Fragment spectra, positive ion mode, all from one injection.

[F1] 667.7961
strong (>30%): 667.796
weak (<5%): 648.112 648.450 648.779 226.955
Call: Reads as inorganic or metal-containing ion. This scan alone may not settle the call. Estimated probability 0.78. RT = 11.2 min

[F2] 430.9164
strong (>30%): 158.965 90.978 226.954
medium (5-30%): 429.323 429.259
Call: Reads as inorganic or metal-containing ion. Estimated probability 0.80. RT = 10.8 min

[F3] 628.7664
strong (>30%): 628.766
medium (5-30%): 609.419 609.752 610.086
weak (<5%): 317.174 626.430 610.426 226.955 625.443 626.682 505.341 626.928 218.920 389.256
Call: Reads as inorganic or metal-containing ion. This scan alone may not settle the call. Estimated probability 0.71. RT = 10.6 min

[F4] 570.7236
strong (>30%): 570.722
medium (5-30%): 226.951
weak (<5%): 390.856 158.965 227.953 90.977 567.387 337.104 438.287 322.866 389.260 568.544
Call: Reads as inorganic or metal-containing ion. This scan alone may not settle the call. Estimated probability 0.74. RT = 10.0 min

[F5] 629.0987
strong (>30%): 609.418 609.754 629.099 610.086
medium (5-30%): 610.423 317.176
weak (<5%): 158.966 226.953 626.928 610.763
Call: Reads as inorganic or metal-containing ion. This scan alone may not settle the call. Estimated probability 0.72. RT = 10.6 min

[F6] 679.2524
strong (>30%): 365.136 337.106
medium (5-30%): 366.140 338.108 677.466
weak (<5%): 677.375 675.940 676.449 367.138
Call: Formula candidates: C40H39O10+ (68% of fragment height). RT = 9.2 min

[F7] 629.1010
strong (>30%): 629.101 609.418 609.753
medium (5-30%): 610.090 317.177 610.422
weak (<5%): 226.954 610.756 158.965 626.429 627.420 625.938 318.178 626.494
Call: Reads as inorganic or metal-containing ion. This scan alone may not settle the call. Estimated probability 0.78. RT = 10.6 min

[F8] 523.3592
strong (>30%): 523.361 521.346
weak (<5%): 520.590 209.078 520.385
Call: Tentative composition C28H52NaO7+. This scan alone may not settle the call. RT = 8.6 min

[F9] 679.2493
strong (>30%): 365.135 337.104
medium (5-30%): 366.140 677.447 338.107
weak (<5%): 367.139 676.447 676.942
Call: Formula candidates: C29H43O18+ (67% of fragment height). RT = 9.1 min

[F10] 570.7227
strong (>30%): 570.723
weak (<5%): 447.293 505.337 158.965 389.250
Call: Reads as inorganic or metal-containing ion. This scan alone may not settle the call. Estimated probability 0.71. RT = 10.0 min

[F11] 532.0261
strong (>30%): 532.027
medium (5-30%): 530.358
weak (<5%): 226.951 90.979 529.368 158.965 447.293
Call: Reads as inorganic or metal-containing ion. This scan alone may not settle the call. Estimated probability 0.51. RT = 9.6 min

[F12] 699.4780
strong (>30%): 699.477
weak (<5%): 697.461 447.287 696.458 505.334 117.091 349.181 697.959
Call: Tentative composition C38H69NO8P+. What was isolated is the M+1 isotope of that ion. Estimated probability 0.54. RT = 9.0 min

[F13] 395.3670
strong (>30%): 145.101 [C11H13+] 159.117 [C12H15+] 395.368 [C29H47+ precursor] 147.117 [C11H15+] 133.101 [C10H13+] 131.085 [C10H11+] 95.086 [C7H11+] 157.102 [C12H13+]
medium (5-30%): 173.132 [C13H17+] 105.070 [C8H9+] 199.148 [C15H19+ (C14H28 lost)] 213.165 [C16H21+ (C13H26 lost)] 81.071 [C6H9+] 109.101 [C8H13+]
Call: Likely formula C29H50O2 ([M+H-2H2O]+, ion C29H47+). Likely class: Steroids and steroid derivatives. Estimated probability 0.89. RT = 9.2 min

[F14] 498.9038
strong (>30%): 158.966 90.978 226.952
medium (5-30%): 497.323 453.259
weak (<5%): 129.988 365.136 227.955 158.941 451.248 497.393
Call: Probably not a sample metabolite as such: salt cluster ion, C7H3O10F6Na6+. Estimated probability 0.96. RT = 11.1 min

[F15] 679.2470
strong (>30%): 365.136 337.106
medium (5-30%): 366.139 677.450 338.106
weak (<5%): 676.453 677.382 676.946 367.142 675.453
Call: Formula candidates: C29H43O18+ (63% of fragment height). RT = 9.0 min

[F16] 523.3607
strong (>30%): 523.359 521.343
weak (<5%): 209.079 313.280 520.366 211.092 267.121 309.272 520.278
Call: Tentative composition C28H52NaO7+. RT = 8.6 min

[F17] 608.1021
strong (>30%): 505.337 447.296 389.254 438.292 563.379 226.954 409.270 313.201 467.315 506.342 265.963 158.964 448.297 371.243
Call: Reads as inorganic or metal-containing ion. This scan alone may not settle the call. Estimated probability 0.60. RT = 10.5 min

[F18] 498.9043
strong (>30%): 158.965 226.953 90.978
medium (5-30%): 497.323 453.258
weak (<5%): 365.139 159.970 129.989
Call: Probably not a sample metabolite as such: salt cluster ion, C7H3O10F6Na6+. Estimated probability 0.96. RT = 11.1 min

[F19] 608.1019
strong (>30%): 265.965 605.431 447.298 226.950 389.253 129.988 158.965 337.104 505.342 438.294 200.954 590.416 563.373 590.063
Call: Reads as inorganic or metal-containing ion. This scan alone may not settle the call. Estimated probability 0.52. RT = 10.4 min

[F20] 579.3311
strong (>30%): 262.996 180.990 [C4H6O6P+] 235.001
medium (5-30%): 244.986 [C8H6O7P+] 237.053 319.058 216.990 [C7H6O6P+] 162.980 [C4H4O5P+] 264.000 219.006 449.194 [C20H34O9P+ (C8H18O lost)] 577.405 152.997 [C3H6O5P+] 576.405
Call: Tentative composition C28H52O10P+. This ion alone may not settle the call. Estimated probability 0.81. RT = 8.2 min

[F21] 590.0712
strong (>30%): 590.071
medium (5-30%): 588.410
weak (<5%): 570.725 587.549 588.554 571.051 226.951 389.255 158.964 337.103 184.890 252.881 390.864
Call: Reads as inorganic or metal-containing ion. This scan alone may not settle the call. Estimated probability 0.76. RT = 10.1 min

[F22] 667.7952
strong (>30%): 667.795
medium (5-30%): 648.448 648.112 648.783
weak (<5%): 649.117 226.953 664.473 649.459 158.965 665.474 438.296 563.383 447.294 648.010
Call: Reads as inorganic or metal-containing ion. This scan alone may not settle the call. Estimated probability 0.62. RT = 11.2 min

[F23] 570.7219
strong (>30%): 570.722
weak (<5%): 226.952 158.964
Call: Reads as inorganic or metal-containing ion. This scan alone may not settle the call. Estimated probability 0.77. RT = 10.1 min

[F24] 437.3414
strong (>30%): 437.341 [C30H45O2+ precursor]
medium (5-30%): 287.238 [C20H31O+ (C10H14O lost)] 135.117 [C10H15+] 423.361 235.171 [C15H23O2+] 233.192 [C16H25O+] 137.132 [C10H17+] 177.163 [C13H21+] 95.087 [C7H11+] 149.131 [C11H17+] 189.162 [C14H21+] 241.200 161.129
weak (<5%): 205.195 [C15H25+]
Call: Tentative composition C30H45O2+. Estimated probability 0.80. RT = 8.9 min

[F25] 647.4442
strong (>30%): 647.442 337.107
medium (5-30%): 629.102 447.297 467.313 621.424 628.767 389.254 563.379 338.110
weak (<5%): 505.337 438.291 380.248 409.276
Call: Formula candidates: C40H59N2O5+ (77% of fragment height). RT = 10.9 min

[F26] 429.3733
strong (>30%): 429.373 [C29H49O2+ precursor]
medium (5-30%): 411.361 [C29H47O+ (H2O lost)] 175.111 [C12H15O+] 90.979 95.086 [C7H11+] 393.353 [C29H45+ (2 H2O lost)] 158.964 159.118 [C12H15+] 157.101 [C12H13+] 109.102 [C8H13+] 412.365 253.196 81.072 [C6H9+] 147.117 [C11H15+]
Call: Tentatively CCC(CCC(C)C1CCC2C3C(=O)C=C4CC(O)CCC4(C)C3CCC12C)C(C)C or a related isomer (C29H48O2, [M+H]+). Likely class: Steroids and steroid derivatives. This scan alone may not settle the call. Estimated probability 0.50. RT = 9.4 min.
Possible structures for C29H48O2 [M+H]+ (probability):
  CCC(CCC(C)C1CCC2C3C(=O)C=C4CC(O)CCC4(C)C3CCC12C)C(C)C (31%)
  CCC(CCC(C)C1CCC2C3C(C=O)=C4CC(O)CCC4(C)C3CCC12C)C(C)C (7%)
  Stigmastane-3,6-dione, CCC(CCC(C)C1CCC2C3CC(=O)C4CC(=O)CCC4(C)C3CCC12C)C(C)C (5%)
  something else (57%)

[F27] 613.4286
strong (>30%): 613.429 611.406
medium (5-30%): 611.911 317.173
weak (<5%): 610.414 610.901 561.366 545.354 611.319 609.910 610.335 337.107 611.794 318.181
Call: Tentative composition C32H62NaO9+. This ion alone may not settle the call. RT = 8.5 min

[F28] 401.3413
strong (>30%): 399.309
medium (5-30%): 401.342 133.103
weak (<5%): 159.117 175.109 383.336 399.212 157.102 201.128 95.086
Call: Tentative composition C27H45O2+. This scan alone may not settle the call. Much of the strong signal is not assigned to this ion. RT = 9.0 min

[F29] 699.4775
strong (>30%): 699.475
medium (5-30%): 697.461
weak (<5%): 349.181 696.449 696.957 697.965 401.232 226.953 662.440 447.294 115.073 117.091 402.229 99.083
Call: Tentative composition C38H69NO8P+. What was isolated is the M+1 isotope of that ion. RT = 9.1 min

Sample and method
Organism: Homo sapiens
Mass spectrometer: impact
Material: feces
Clinical group: healthy
Method: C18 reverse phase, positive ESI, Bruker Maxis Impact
Extract: methanol-water (1:1)
Data set: SEED Grants - - Fecal
Keywords: GNPS, SEED Grants, Metabolomics, Fecal
